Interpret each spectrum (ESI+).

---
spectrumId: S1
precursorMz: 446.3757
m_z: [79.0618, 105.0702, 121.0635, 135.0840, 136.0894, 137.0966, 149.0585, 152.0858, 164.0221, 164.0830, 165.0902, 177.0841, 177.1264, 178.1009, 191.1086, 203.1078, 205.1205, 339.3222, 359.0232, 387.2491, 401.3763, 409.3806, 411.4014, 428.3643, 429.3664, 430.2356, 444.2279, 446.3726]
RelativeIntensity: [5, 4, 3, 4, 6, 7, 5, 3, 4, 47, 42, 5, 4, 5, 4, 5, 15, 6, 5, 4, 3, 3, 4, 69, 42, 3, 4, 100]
Fragments with one fitting formula: 137.0966 C9H13O+, 105.0702 C8H9+. No formula scored well. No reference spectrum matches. RT = 8.8 min

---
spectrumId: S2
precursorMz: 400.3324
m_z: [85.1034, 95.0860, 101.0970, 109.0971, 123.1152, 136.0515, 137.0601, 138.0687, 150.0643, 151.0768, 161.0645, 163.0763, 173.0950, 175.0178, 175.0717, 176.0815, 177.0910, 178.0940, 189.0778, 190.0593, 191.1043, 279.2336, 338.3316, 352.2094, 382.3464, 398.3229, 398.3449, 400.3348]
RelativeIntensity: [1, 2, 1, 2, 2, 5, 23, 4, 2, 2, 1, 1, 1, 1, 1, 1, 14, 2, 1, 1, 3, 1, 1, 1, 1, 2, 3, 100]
Fragments with one fitting formula: 137.0601 C8H9O2+, 95.0860 C7H11+. No formula scored well. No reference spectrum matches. RT = 8.8 min

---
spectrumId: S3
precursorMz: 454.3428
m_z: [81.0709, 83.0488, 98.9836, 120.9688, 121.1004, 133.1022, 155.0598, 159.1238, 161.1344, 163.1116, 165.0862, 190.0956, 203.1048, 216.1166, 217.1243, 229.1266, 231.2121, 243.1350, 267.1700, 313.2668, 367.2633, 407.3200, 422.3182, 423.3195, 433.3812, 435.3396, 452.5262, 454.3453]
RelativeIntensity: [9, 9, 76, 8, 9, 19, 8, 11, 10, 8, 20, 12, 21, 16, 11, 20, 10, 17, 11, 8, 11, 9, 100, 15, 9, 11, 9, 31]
Losses from the precursor: CH4O to 422.3182. Fragments with one fitting formula: 163.1116 C11H15O+, 159.1238 C6H15N4O+, 83.0488 C5H7O+. No formula scored well. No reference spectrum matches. RT = 8.9 min

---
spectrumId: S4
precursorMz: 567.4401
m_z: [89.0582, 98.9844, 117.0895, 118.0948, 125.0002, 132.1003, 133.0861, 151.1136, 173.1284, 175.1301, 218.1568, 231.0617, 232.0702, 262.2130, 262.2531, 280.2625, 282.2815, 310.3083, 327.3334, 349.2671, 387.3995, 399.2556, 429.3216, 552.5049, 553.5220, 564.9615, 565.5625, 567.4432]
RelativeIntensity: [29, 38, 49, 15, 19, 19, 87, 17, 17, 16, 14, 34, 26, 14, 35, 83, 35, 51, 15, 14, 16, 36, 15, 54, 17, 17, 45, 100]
Fragments with one fitting formula: 173.1284 C8H17N2O2+, 133.0861 C6H13O3+. Often a marker: 133.0861 (polyethylene glycol unit); isomers are possible. No formula scored well. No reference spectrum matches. RT = 8.9 min

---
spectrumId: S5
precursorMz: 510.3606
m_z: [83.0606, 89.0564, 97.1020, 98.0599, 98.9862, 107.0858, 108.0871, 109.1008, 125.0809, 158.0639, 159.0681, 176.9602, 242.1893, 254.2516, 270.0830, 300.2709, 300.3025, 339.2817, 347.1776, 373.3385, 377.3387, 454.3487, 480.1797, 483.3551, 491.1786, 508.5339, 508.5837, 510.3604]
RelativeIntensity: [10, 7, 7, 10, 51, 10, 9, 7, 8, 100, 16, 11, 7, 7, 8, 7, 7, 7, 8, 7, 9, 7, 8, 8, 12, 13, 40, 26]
Ion formula probably C29H52NO4S+. RT = 8.9 min

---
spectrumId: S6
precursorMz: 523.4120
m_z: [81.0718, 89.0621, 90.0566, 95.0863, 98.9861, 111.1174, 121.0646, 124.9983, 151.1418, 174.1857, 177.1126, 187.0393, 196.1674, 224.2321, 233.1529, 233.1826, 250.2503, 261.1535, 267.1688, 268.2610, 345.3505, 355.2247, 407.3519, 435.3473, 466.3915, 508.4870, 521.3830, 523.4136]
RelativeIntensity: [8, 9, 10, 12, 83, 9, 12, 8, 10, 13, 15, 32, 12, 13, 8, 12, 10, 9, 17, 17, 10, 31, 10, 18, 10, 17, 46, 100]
Fragments with one fitting formula: 174.1857 C10H24NO+, 121.0646 C8H9O+, 111.1174 C8H15+. No formula scored well. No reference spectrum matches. RT = 9.0 min

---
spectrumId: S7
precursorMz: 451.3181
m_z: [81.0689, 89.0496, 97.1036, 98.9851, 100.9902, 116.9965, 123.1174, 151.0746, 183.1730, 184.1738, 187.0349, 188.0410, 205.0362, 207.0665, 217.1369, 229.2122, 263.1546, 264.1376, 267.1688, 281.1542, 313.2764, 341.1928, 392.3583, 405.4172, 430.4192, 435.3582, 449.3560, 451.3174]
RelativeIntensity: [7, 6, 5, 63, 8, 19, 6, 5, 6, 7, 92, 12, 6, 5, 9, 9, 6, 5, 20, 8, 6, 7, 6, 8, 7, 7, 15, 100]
Ion formula probably C28H44NaO3+. This ion alone may not settle the call. RT = 9.1 min

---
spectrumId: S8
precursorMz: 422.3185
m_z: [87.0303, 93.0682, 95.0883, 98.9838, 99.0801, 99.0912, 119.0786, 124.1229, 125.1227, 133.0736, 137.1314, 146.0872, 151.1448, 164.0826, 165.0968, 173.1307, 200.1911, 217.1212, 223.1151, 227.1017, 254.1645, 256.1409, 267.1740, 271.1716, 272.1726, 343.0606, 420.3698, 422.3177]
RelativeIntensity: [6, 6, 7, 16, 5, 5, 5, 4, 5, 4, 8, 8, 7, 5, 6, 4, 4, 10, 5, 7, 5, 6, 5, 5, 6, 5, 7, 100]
Fragments with one fitting formula: 99.0912 C5H11N2+. No formula scored well. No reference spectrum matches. RT = 9.2 min

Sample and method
Organism or sample type: Homo sapiens
Instrument: maXis impact HD
Preparation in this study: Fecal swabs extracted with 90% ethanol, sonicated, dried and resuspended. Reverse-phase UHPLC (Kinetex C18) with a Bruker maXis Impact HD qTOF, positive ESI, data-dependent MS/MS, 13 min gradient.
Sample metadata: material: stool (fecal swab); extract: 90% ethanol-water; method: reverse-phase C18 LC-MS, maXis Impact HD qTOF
Title: American Gut Phase 1 - Metabolomics
